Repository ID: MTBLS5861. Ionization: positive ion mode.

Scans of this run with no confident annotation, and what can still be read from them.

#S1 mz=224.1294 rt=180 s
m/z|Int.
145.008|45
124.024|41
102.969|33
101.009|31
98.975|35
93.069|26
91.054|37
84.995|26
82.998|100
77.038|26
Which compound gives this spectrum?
Tentative composition C12H18NO3+. Some main peaks are unassigned, so the spectrum may be mixed.

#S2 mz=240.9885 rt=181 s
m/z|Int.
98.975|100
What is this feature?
Likely inorganic or metal-containing ion. Estimated probability 0.80.

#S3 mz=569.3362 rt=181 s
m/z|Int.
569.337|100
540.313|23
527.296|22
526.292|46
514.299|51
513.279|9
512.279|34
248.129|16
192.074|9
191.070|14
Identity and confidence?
Candidate ion formulas, none certain: C31H45N4O6+ 0.21. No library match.

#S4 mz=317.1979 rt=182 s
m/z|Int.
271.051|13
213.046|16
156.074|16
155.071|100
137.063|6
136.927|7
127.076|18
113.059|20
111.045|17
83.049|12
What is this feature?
Tentative composition C16H29O6+. This scan alone may not settle the call. Estimated probability 0.87.

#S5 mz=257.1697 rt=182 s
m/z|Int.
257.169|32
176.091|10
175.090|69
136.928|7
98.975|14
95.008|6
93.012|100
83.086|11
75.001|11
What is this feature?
C13H25N2OS+; most likely C13H24N2OS as [M+H]+. No structure assigned. Estimated probability 0.73.

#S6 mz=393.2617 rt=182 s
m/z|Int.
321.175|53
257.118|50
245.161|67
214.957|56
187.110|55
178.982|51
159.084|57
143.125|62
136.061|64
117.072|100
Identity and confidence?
The ion is C18H37N2O7+. This ion alone may not settle the call. Some main peaks are unassigned, so the spectrum may be mixed.

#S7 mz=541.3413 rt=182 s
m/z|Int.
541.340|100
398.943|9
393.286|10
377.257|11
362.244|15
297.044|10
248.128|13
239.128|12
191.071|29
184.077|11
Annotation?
Formula: undetermined. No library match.

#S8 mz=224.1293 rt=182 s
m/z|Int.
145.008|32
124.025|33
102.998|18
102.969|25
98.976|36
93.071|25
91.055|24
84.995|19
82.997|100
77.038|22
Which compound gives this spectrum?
Peaks explained: 93.071 C7H9+, 91.055 C7H7+, 77.038 C6H5+. Tentative composition C12H18NO3+. Some main peaks are unassigned, so the spectrum may be mixed.

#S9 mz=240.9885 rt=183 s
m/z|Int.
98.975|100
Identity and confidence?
Likely inorganic or metal-containing ion. Estimated probability 0.80.

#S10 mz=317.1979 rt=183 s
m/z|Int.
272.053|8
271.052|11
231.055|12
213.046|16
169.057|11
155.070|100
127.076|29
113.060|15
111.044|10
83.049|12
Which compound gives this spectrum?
Main product ions: 155.070 C8H11O3+, 127.076 C7H11O2+, 113.060 C6H9O2+. Tentative composition C16H29O6+. Estimated probability 0.59.

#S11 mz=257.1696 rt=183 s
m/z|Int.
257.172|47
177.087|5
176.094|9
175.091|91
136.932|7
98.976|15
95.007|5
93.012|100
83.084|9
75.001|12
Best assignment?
C13H25N2OS+; most likely C13H24N2OS as [M+H]+. No structure assigned. Estimated probability 0.73.

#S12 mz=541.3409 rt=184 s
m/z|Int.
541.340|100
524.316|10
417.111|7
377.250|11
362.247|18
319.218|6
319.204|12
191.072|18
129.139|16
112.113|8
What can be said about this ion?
Small ions: 129.139 C7H17N2+, 112.113 C7H14N+. Formula: undetermined. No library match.

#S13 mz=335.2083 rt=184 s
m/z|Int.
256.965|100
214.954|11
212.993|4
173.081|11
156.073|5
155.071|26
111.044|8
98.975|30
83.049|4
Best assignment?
The ion is C16H31O7+. This ion alone may not settle the call. Some main peaks are unassigned, so the spectrum may be mixed.

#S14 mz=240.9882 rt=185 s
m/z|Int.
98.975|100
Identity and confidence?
Likely inorganic or metal-containing ion. Estimated probability 0.80.

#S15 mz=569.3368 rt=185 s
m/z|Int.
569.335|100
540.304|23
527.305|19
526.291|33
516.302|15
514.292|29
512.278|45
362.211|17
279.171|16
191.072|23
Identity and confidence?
Formula: undetermined. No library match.

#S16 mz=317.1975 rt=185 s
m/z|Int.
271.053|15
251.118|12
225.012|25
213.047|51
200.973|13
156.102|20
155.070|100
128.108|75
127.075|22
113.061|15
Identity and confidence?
Tentative composition C16H29O6+. This scan alone may not settle the call. Some main peaks are unassigned, so the spectrum may be mixed.

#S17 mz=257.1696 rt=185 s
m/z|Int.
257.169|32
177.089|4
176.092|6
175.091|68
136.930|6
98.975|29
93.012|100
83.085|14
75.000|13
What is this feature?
Peaks explained: 175.091 C7H15N2OS+, 83.085 C6H11+. C13H25N2OS+; most likely C13H24N2OS as [M+H]+. No structure assigned. Estimated probability 0.73.

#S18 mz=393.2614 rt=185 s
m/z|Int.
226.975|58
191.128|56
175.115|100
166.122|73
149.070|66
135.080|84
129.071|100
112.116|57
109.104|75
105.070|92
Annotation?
The ion is C18H37N2O7+. This ion alone may not settle the call. Some main peaks are unassigned, so the spectrum may be mixed.

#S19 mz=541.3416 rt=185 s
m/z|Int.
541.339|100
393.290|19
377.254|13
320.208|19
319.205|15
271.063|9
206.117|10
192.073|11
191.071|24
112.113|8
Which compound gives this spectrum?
Small ions: 112.113 C7H14N+. Formula: undetermined. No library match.

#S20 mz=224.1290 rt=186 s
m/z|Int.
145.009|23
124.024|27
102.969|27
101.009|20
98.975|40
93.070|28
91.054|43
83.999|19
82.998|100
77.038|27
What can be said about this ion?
Main product ions: 93.070 C7H9+, 91.054 C7H7+, 77.038 C6H5+. Tentative composition C12H18NO3+. Some main peaks are unassigned, so the spectrum may be mixed.

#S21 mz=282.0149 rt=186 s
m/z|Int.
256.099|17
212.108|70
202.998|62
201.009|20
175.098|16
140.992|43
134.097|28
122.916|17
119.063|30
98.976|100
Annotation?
Formula: undetermined. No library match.

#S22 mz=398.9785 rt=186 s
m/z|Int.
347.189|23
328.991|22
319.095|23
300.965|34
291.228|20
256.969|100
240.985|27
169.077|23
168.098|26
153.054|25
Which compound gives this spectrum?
Formula: undetermined. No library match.

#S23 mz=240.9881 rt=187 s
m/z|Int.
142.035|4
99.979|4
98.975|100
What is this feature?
Likely inorganic or metal-containing ion. Estimated probability 0.80.

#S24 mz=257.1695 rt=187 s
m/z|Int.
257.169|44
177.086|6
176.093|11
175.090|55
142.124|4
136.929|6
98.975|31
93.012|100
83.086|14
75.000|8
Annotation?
C13H25N2OS+; most likely C13H24N2OS as [M+H]+. No structure assigned. Estimated probability 0.72.

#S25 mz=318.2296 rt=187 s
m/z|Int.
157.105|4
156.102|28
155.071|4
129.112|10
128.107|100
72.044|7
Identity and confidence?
Candidate ion formulas, none certain: C16H32NO5+ 0.74. The first would be C16H31NO5 as [M+H]+. Assuming C16H32NO5+: fragments: 156.102 C8H14NO2+, 155.071 C8H11O3+, 128.107 C7H14NO+, 72.044 C3H6NO+. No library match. The spectrum may be mixed.

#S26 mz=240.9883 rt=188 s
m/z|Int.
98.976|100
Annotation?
Likely inorganic or metal-containing ion. Estimated probability 0.80.

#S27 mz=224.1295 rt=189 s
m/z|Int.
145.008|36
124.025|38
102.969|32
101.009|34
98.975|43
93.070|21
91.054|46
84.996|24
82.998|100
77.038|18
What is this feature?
Tentative composition C12H18NO3+. Some main peaks are unassigned, so the spectrum may be mixed.

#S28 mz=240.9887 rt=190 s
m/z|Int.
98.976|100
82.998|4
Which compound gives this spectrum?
Likely inorganic or metal-containing ion. Estimated probability 0.80.

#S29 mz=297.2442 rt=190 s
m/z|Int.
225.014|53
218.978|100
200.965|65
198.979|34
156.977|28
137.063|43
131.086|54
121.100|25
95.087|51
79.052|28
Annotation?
Fragment formulas: 131.086 C10H11+, 95.087 C7H11+. Tentative composition C18H33O3+. Some main peaks are unassigned, so the spectrum may be mixed.

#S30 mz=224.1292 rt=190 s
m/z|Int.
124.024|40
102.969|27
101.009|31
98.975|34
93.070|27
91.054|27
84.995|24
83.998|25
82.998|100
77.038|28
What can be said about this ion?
Fragments: 93.070 C7H9+, 91.054 C7H7+, 77.038 C6H5+. Tentative composition C12H18NO3+. Some main peaks are unassigned, so the spectrum may be mixed.

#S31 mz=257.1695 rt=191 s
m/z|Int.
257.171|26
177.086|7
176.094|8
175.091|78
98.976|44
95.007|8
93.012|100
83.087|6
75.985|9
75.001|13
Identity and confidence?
C13H25N2OS+; most likely C13H24N2OS as [M+H]+. No structure assigned. Estimated probability 0.73.

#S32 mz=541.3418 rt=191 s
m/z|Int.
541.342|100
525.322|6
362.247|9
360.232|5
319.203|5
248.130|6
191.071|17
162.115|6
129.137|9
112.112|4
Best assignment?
Small ions: 112.112 C7H14N+. Formula: undetermined. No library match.

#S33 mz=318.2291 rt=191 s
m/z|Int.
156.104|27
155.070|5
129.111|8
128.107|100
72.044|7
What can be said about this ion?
Candidate ion formulas, none certain: C16H32NO5+ 0.53. Assuming C16H32NO5+: fragment formulas: 128.107 C7H14NO+, 72.044 C3H6NO+. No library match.

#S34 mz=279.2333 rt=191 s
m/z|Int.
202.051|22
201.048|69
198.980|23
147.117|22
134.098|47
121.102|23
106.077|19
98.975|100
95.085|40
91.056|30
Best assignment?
Main product ions: 147.117 C11H15+, 121.102 C9H13+, 95.085 C7H11+. Tentative composition C18H31O2+. Some main peaks are unassigned, so the spectrum may be mixed.
